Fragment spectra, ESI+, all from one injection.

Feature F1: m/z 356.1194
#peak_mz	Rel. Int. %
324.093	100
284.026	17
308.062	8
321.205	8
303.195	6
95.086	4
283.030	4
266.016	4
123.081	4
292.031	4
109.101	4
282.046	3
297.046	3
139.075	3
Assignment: Precursor loses CH4O to 324.093. Candidate ion formulas, none certain: C13H26NO6S2+ 0.22. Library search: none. tR 8.9 min.

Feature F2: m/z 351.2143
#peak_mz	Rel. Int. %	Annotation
351.214	100	precursor
333.204	24	C18H30NaO4+
263.198	19	C15H28NaO2+
216.131	11
95.086	8	C7H11+
109.101	7	C8H13+
107.086	6	C8H11+
123.081	6	C8H11O+
215.128	6	C11H19O4+
201.091	5
260.156	5
121.101	5	C9H13+
119.086	5	C9H11+
81.070	5	C6H9+
Assignment: Ion formula probably C18H32NaO5+. This spectrum alone may not be enough to confirm it. tR 9.4 min.

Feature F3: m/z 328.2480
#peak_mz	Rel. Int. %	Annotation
275.165	100
76.040	98
293.175	70
229.159	65	C16H21O+
95.086	50	C7H11+
109.101	49	C8H13+
311.186	44
149.096	44	C10H13O+
247.169	43	C16H23O2+
81.070	40	C6H9+
217.195	32	C16H25+
107.086	31	C8H11+
257.154	29
121.101	29	C9H13+
Assignment: Ion formula probably C18H34NO4+. tR 9.0 min.

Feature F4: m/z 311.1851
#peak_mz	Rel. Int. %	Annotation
209.117	100	C12H17O3+
237.112	80	C13H17O4+
255.122	15	C13H19O5+
153.054	9	C8H9O3+
293.174	6	C17H25O4+
311.185	5	precursor
191.107	5	C12H15O2+
181.049	4	C9H9O4+
111.044	4	C6H7O2+
181.122	3
125.060	1
163.112	1
219.101	1
Assignment: Ion formula probably C17H27O5+. Possibly formed in the source. tR 9.2 min.

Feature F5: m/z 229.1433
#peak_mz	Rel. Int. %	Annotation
175.148	100
95.086	78	C7H11+
135.117	69	C10H15+
109.101	67	C8H13+
99.081	63	C6H11O+
119.086	62	C9H11+
81.071	57	C6H9+
123.117	42	C9H15+
83.086	40	C6H11+
133.101	38	C10H13+
107.086	33	C8H11+
105.070	28	C8H9+
93.071	26	C7H9+
97.102	25	C7H13+
Assignment: C12H21O4+; most likely C12H20O4 as [M+H]+. No structure assigned. tR 8.7 min.

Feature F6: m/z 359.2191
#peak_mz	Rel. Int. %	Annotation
359.220	100	precursor
306.214	15
109.101	12	C8H13+
324.226	11
288.205	10
95.086	10	C7H11+
342.236	9
141.128	9	C9H17O+
81.071	8	C6H9+
278.219	7
137.096	7	C9H13O+
296.231	6
121.102	5	C9H13+
107.086	5	C8H11+
Assignment: Ion formula probably C20H32NaO4+. This scan alone may not settle the call. tR 9.2 min.

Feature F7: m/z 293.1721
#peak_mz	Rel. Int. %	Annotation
293.172	100	precursor
123.081	30	C8H11O+
109.101	26	C8H13+
107.086	20	C8H11+
95.086	20	C7H11+
275.201	17
121.101	14	C9H13+
81.070	13	C6H9+
119.086	12	C9H11+
123.117	12	C9H15+
133.101	11	C10H13+
125.096	10	C8H13O+
135.117	10	C10H15+
252.229	10
Assignment: C15H26NaO4+; most likely C15H26O4 as [M+Na]+. No structure assigned. tR 9.3 min.

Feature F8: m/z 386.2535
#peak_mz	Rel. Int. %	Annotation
207.102	100	C12H15O3+
177.127	52	C12H17O+
87.045	33	C4H7O2+
121.065	32	C8H9O+
263.164	19
313.165	15	C16H25O6+
163.075	9	C10H11O2+
89.060	5	C4H9O2+
133.086	5	C6H13O3+
123.081	3
219.138	3
161.096	3
109.101	3
333.206	3
Assignment: Likely Cc1cc(CCC(=O)OCCOCCOCCO)cc(C(C)(C)C)c1O (C20H32O6, [M+NH4]+). Likely class: Benzene and substituted derivatives. tR 8.8 min.
Possible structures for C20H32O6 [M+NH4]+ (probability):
- Cc1cc(CCC(=O)OCCOCCOCCO)cc(C(C)(C)C)c1O: 79%
- other: 21%

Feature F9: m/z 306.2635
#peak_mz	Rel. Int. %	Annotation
145.122	100	C8H17O2+
265.178	30
289.182	8
109.102	7	C8H13+
288.202	7
289.238	6	C16H33O4+
183.174	5
99.081	5	C6H11O+
100.040	5
288.270	5
271.170	5
95.086	5	C7H11+
93.070	4	C7H9+
81.071	4	C6H9+
Assignment: Ion formula probably C16H36NO4+. tR 9.3 min.

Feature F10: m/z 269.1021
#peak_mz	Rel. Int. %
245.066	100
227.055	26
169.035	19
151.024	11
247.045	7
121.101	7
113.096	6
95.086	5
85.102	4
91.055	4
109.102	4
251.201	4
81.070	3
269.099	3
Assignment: Precursor loses C3H6 to 227.055. Small ions: 121.101 C9H13+, 113.096 C7H13O+. No formula scored well. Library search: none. tR 9.0 min.

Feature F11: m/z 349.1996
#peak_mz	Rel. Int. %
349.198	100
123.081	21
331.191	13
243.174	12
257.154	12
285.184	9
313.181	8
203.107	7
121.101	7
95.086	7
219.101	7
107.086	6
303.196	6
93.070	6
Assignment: Precursor loses H2O to 331.191, CH2O2 + H2O to 285.184. Small ions: 123.081 C8H11O+, 121.101 C9H13+, 107.086 C8H11+, 95.086 C7H11+, 93.070 C7H9+. No formula scored well. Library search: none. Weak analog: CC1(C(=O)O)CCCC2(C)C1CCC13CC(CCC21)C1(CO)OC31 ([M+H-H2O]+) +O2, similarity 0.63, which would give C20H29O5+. tR 8.9 min.

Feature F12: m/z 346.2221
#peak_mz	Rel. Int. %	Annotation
113.060	100	C6H9O2+
297.133	70
123.081	62	C8H11O+
97.065	47	C6H9O+
219.102	34
101.060	30	C5H9O2+
161.096	25	C11H13O+
85.065	20	C5H9O+
293.210	20
205.086	19
111.081	18	C7H11O+
99.045	18	C5H7O2+
265.106	17
237.111	16
Assignment: C17H32NO6+; most likely C17H28O6 as [M+NH4]+. No structure assigned. This scan alone may not settle the call. tR 8.7 min.

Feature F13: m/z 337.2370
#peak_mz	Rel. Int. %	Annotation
215.143	100
127.075	49	C7H11O2+
283.205	36	C20H27O+
99.081	33	C6H11O+
197.132	31
127.112	27	C8H15O+
301.216	21	C20H29O2+
157.101	17	C12H13+
173.132	15	C13H17+
209.133	14
337.234	13	precursor
95.050	12	C6H7O+
191.143	12	C13H19O+
81.070	11	C6H9+
Assignment: Composition C20H33O4+; not identified further. tR 9.2 min.

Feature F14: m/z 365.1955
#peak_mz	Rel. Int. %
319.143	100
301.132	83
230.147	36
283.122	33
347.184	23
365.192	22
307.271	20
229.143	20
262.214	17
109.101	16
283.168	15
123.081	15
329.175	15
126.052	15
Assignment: C20H29O6+; most likely C20H28O6 as [M+H]+. No structure assigned. tR 8.6 min.

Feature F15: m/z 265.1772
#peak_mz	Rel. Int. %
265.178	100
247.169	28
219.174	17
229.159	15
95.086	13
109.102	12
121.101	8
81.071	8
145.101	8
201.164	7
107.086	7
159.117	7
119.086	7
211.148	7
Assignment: Small ions: 109.102 C8H13+, 95.086 C7H11+. No formula scored well. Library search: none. tR 9.4 min.

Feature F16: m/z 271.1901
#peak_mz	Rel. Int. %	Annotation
230.248	100
271.190	72	precursor
235.169	50	C15H23O2+
189.164	46	C14H21+
133.101	42	C10H13+
95.086	32	C7H11+
109.101	26	C8H13+
93.070	25	C7H9+
207.174	25	C14H23O+
119.086	23	C9H11+
121.101	23	C9H13+
81.070	20	C6H9+
107.086	19	C8H11+
85.065	17	C5H9O+
Assignment: Composition C15H27O4+; not identified further. tR 9.3 min.

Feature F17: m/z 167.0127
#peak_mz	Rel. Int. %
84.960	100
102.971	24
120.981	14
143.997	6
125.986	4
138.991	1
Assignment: Likely inorganic or metal-containing ion. tR 9.0 min.

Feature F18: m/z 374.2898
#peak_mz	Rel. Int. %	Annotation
76.040	100	C2H6NO2+
299.258	59	C18H35O3+
97.102	42	C7H13+
95.086	40	C7H11+
83.086	40	C6H11+
81.070	36	C6H9+
109.101	32	C8H13+
263.237	27	C18H31O+
245.226	25	C18H29+
356.279	23	C20H38NO4+
338.269	22	C20H36NO3+
111.117	19	C8H15+
133.101	16	C10H13+
147.117	16	C11H15+
Assignment: C20H40NO5+; most likely C20H39NO5 as [M+H]+. No structure assigned. tR 9.2 min.

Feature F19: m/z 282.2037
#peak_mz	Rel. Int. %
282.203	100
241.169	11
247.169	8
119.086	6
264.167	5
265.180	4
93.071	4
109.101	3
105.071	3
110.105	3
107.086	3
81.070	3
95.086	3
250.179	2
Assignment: Precursor loses CH4O to 250.179. Small ions: 81.070 C6H9+. No formula scored well. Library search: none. tR 8.6 min.

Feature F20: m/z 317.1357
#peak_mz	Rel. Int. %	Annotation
317.136	100	precursor
299.199	14
95.086	11	C7H11+
109.101	10	C8H13+
218.198	7
282.214	7
257.190	6
254.220	5
110.105	5
81.070	5	C6H9+
300.224	5
107.086	5	C8H11+
135.117	4	C10H15+
96.089	4
Assignment: C16H22NaO5+; most likely C16H22O5 as [M+Na]+. No structure assigned. This scan alone may not settle the call. tR 9.3 min.

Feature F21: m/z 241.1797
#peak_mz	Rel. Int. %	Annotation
223.169	100	C14H23O2+
187.148	70	C14H19+
147.117	65	C11H15+
95.086	41	C7H11+
121.101	38	C9H13+
81.070	26	C6H9+
131.086	25	C10H11+
145.101	25	C11H13+
109.101	23	C8H13+
107.086	21	C8H11+
97.065	20	C6H9O+
105.070	20	C8H9+
205.159	19	C14H21O+
93.070	19	C7H9+
Assignment: A weak lead: FA 14:2;O, C14H24O3, [M+H]+. tR 9.1 min.

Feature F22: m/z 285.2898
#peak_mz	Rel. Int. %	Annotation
240.232	100	C15H30NO+
285.290	50	precursor
109.102	11	C8H13+
95.086	10	C7H11+
167.107	9
123.117	9	C9H15+
107.086	8	C8H11+
121.101	8	C9H13+
203.179	7
81.070	7	C6H9+
249.185	6
83.086	6	C6H11+
267.196	5
133.101	4
Assignment: Likely N-[3-(Dimethylamino)propyl]dodecanamide, CCCCCCCCCCCC(=O)NCCCN(C)C or a close isomer (C17H36N2O, [M+H]+). tR 8.7 min.
Possible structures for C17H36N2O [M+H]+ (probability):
- N-[3-(Dimethylamino)propyl]dodecanamide, CCCCCCCCCCCC(=O)NCCCN(C)C: 72%
- other: 28%

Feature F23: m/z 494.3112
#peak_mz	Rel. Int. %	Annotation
412.285	100	C26H38NO3+
337.252	64	C24H33O+
319.242	40	C24H31+
209.132	31	C16H17+
227.143	17	C16H19O+
76.040	16	C2H6NO2+
213.164	15	C16H21+
158.081	11	C7H12NO3+
227.179	9
199.148	9	C15H19+
211.148	8	C16H19+
107.086	8	C8H11+
159.117	8	C12H15+
157.101	7	C12H13+
Assignment: C27H44NO7+; most likely C27H43NO7 as [M+H]+. No structure assigned. Likely class: Steroids and steroid derivatives. tR 8.8 min.
Possible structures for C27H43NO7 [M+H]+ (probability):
- CC(CCC(=O)NCC(=O)O)C1CCC2C3C(O)CC4CC(OC=O)CCC4(C)C3CC(O)C12C (in silico): 7%
- CC(CCC(=O)NCC(=O)O)C1CCC2C3C(OC=O)CC4CC(O)CCC4(C)C3CC(O)C12C (in silico): 3%
- other: 90%

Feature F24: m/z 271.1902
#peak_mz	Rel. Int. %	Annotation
235.169	100	C15H23O2+
189.164	67	C14H21+
271.191	46	precursor
207.174	45	C14H23O+
217.159	38	C15H21O+
95.086	34	C7H11+
119.086	29	C9H11+
137.096	24	C9H13O+
109.101	23	C8H13+
133.101	22	C10H13+
199.148	21	C15H19+
123.081	20	C8H11O+
97.065	20	C6H9O+
111.081	20	C7H11O+
Assignment: C15H27O4+; most likely C15H26O4 as [M+H]+. No structure assigned. Likely class: Fatty Acyls. tR 8.7 min.

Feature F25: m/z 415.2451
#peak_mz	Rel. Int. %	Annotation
243.099	100	C8H20O6P+
199.073	98	C6H16O5P+
143.010	84	C2H8O5P+
297.146	56	C12H26O6P+
98.985	50	H4O4P+
218.903	43
83.086	38	C6H11+
101.097	32	C6H13O+
219.906	29
299.162	28	C12H28O6P+
125.000	27	C2H6O4P+
81.071	20	C6H9+
343.189	20	C14H32O7P+
397.237	19	C18H38O7P+
Assignment: [M+H]+ of C18H39O8P; best candidate, uncertain: bis(2-butoxyethyl) 2-(3-hydroxybutoxy)ethyl phosphate, CCCCOCCOP(=O)(OCCOCCCC)OCCOCCC(C)O. Likely class: Organic phosphoric acids and derivatives. tR 9.1 min.
Possible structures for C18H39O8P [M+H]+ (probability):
- bis(2-butoxyethyl) 2-(3-hydroxybutoxy)ethyl phosphate, CCCCOCCOP(=O)(OCCOCCCC)OCCOCCC(C)O: 56%
- bis(2-butoxyethyl) 2-(4-hydroxybutoxy)ethyl phosphate, CCCCOCCOP(=O)(OCCOCCCC)OCCOCCCCO: 10%
- bis(2-butoxyethyl) 2-(1-hydroxybutoxy)ethyl phosphate, CCCCOCCOP(=O)(OCCOCCCC)OCCOC(O)CCC: 5%
- bis(2-butoxyethyl) 2-(2-hydroxybutoxy)ethyl phosphate, CCCCOCCOP(=O)(OCCOCCCC)OCCOCC(O)CC (in silico): 4%
- other: 25%

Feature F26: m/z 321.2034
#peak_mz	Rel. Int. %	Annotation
321.204	100	precursor
303.194	24	C17H28NaO3+
233.188	23	C14H26NaO+
259.203	6	C16H28NaO+
95.086	5	C7H11+
275.199	4	C16H28NaO2+
109.065	4	C7H9O+
121.101	3	C9H13+
109.102	3	C8H13+
99.044	3	C5H7O2+
133.101	2	C10H13+
107.086	2	C8H11+
285.185	2
119.086	2	C9H11+
Assignment: Ion formula probably C17H30NaO4+. tR 9.4 min.

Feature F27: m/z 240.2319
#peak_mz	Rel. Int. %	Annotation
240.232	100	precursor
95.086	20	C7H11+
81.070	17	C6H9+
176.152	15
100.113	13	C6H14N+
109.102	11	C8H13+
96.089	9
120.089	8
93.070	8	C7H9+
204.146	7
222.186	6
138.099	6
107.085	6	C8H11+
121.101	6	C9H13+
Assignment: Ion formula probably C15H30NO+. tR 8.6 min.

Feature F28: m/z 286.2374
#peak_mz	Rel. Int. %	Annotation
223.169	100	C14H23O2+
269.175	93
251.164	74
95.086	60	C7H11+
205.159	56	C14H21O+
233.153	55
109.102	48	C8H13+
81.070	31	C6H9+
107.086	30	C8H11+
113.060	28	C6H9O2+
177.164	26	C13H21+
123.117	23	C9H15+
93.071	22	C7H9+
111.044	22	C6H7O2+
Assignment: Ion formula probably C16H32NO3+. tR 8.6 min.

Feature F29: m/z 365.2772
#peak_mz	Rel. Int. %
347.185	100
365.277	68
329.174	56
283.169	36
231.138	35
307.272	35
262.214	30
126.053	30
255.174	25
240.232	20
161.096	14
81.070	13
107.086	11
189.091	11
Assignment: Ion formula probably C19H38N2NaO3+. This scan alone may not settle the call. tR 8.6 min.

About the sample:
Source given for the study: environmental samples
Instrument: Q Exactive
Method: C18 reverse phase, Q Exactive
Setting: nearshore
Extract: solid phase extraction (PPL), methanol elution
Material: seawater dissolved organic matter
Depth (m): 10
Dataset: DOM samples from Aruba 2019
